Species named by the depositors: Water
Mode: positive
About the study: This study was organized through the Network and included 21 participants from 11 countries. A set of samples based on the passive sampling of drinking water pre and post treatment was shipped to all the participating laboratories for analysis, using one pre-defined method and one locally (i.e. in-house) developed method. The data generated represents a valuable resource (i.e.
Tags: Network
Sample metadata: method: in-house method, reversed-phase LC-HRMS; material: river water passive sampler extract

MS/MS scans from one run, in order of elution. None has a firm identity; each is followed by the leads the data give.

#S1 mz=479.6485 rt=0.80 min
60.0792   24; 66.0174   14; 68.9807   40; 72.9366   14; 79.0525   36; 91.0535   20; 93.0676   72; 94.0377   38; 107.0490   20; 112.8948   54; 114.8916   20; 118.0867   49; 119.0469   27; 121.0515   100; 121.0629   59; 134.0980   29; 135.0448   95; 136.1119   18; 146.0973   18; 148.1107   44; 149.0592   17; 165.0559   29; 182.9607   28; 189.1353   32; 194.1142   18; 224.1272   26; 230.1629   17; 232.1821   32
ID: Likely inorganic or metal-containing ion. A better scan would help confirm this.

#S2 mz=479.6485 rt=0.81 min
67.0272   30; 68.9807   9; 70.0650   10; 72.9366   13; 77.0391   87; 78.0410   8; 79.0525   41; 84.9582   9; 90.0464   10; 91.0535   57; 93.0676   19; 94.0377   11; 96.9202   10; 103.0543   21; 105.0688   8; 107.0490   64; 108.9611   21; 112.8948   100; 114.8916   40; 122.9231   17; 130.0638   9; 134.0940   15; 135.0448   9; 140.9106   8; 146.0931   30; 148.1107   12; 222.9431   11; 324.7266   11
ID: Likely inorganic or metal-containing ion. A better scan would help confirm this.

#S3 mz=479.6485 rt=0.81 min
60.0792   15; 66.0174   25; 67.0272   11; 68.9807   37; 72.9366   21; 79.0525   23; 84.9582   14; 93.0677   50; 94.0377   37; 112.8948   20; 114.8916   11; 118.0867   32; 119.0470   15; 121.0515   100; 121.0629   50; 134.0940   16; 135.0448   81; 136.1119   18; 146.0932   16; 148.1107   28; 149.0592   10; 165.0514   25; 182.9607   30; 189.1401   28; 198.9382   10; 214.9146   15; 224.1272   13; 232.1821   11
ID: Likely inorganic or metal-containing ion. A better scan would help confirm this.

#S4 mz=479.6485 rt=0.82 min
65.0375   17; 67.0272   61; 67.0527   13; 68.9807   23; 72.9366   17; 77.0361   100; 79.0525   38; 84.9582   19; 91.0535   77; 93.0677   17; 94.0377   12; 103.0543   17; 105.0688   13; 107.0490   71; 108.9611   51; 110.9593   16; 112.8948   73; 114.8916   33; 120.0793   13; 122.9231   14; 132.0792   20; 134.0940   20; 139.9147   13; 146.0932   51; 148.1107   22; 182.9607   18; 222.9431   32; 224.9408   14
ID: Likely inorganic or metal-containing ion. A better scan would help confirm this.

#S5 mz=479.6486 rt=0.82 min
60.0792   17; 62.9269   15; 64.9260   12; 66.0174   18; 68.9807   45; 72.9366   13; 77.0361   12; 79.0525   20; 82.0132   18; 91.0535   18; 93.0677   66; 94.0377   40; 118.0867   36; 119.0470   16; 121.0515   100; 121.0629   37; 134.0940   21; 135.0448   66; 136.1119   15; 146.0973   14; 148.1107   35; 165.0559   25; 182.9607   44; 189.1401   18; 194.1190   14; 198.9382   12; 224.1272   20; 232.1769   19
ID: Likely inorganic or metal-containing ion. A better scan would help confirm this.

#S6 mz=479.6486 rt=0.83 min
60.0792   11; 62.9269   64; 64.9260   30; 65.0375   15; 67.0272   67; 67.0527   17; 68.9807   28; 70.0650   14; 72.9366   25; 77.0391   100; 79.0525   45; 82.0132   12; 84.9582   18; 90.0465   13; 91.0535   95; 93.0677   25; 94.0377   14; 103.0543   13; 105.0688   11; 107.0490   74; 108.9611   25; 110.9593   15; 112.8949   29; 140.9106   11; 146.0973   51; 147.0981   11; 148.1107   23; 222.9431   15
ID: Likely inorganic or metal-containing ion. A better scan would help confirm this.

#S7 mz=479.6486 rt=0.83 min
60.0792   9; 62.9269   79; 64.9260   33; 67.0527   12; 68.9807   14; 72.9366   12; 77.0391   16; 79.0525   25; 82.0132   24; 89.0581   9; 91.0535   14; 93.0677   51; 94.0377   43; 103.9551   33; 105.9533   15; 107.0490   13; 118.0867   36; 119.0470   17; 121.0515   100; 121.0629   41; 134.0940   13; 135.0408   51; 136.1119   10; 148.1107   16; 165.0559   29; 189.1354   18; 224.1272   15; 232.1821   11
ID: Likely inorganic or metal-containing ion. A better scan would help confirm this.

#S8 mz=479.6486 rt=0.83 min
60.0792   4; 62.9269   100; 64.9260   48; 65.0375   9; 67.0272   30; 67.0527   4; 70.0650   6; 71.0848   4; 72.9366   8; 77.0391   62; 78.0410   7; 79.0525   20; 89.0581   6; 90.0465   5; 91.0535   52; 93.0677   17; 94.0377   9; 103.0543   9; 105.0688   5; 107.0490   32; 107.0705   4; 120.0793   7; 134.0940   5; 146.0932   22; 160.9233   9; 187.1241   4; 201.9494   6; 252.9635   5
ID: Likely inorganic or metal-containing ion. A better scan would help confirm this.

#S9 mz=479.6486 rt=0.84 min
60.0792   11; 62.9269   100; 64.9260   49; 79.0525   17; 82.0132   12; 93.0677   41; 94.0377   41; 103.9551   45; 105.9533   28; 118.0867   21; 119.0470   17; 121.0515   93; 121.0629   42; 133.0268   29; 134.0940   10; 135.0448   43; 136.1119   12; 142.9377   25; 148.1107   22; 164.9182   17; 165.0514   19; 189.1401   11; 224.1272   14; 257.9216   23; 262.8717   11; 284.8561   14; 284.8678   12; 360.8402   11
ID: Likely inorganic or metal-containing ion. A better scan would help confirm this.

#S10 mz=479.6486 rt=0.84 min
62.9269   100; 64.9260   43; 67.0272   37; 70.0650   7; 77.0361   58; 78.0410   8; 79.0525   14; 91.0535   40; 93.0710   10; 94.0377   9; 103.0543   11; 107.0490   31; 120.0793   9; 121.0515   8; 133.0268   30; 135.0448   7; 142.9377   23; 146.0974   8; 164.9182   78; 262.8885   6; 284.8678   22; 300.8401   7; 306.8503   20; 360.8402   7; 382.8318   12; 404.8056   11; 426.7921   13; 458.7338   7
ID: Likely inorganic or metal-containing ion. A better scan would help confirm this.

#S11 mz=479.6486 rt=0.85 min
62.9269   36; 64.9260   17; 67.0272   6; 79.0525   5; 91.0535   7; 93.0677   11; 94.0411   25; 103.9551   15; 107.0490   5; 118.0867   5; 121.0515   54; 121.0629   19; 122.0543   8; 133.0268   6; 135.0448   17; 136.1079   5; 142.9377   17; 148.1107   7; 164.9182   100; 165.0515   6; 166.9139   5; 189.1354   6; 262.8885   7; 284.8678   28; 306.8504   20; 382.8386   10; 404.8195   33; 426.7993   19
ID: Likely inorganic or metal-containing ion.

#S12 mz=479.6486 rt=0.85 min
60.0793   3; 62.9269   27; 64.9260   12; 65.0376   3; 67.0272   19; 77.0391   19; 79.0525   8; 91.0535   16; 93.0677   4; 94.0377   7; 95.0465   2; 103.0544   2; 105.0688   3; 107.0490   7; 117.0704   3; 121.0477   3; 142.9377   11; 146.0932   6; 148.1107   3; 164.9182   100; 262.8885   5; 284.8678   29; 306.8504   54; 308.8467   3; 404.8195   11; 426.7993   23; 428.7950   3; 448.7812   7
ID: Likely inorganic or metal-containing ion.

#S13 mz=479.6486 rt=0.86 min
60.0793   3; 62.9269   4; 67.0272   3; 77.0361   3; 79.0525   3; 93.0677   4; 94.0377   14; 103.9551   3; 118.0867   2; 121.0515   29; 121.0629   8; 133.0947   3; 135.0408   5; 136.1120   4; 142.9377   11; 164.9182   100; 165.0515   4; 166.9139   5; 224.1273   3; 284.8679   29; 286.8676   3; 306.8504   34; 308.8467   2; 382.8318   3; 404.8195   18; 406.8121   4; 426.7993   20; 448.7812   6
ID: Likely inorganic or metal-containing ion.

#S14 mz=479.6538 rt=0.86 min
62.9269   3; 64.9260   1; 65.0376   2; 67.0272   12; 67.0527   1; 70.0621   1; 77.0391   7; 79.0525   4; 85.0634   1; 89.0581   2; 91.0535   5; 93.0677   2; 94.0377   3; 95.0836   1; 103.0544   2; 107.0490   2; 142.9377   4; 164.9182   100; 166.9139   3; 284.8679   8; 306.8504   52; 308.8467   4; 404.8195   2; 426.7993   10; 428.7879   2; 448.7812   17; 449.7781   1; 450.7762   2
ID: Likely inorganic or metal-containing ion. A better scan would help confirm this.

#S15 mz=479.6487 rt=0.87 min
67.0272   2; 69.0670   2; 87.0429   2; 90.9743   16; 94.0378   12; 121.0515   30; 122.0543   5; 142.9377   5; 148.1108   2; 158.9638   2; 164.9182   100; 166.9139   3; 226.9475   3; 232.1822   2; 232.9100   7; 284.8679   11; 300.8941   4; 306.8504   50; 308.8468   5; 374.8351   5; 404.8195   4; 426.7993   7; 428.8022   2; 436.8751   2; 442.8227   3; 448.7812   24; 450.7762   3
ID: Likely inorganic or metal-containing ion.

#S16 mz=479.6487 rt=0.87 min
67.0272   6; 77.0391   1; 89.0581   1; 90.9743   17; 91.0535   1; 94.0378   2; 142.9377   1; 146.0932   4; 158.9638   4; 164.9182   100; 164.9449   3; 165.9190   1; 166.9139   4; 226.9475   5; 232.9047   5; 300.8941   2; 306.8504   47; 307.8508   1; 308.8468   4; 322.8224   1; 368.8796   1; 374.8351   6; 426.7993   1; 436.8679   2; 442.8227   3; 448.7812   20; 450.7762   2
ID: Likely inorganic or metal-containing ion.

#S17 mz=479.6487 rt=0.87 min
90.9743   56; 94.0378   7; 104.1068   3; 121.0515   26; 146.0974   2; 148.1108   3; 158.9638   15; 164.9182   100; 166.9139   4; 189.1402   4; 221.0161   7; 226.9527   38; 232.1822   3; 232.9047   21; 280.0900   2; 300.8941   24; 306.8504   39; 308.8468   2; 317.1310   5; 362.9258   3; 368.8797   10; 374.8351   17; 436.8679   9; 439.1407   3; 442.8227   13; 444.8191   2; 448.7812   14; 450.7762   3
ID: Likely inorganic or metal-containing ion.

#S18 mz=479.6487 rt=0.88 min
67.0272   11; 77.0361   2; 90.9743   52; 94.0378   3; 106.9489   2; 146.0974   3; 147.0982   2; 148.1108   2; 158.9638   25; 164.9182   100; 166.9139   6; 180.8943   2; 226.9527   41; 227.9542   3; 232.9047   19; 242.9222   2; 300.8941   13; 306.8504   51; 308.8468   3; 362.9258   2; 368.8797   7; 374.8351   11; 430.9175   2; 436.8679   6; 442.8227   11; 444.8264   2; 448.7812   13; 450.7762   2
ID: Likely inorganic or metal-containing ion.

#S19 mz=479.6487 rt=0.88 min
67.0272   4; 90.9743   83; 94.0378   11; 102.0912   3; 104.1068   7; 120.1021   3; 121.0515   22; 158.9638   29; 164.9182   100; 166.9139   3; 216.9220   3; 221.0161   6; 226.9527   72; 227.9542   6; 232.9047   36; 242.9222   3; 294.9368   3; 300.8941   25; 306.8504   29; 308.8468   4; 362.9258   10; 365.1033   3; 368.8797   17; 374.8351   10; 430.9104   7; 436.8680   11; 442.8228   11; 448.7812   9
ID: Likely inorganic or metal-containing ion.
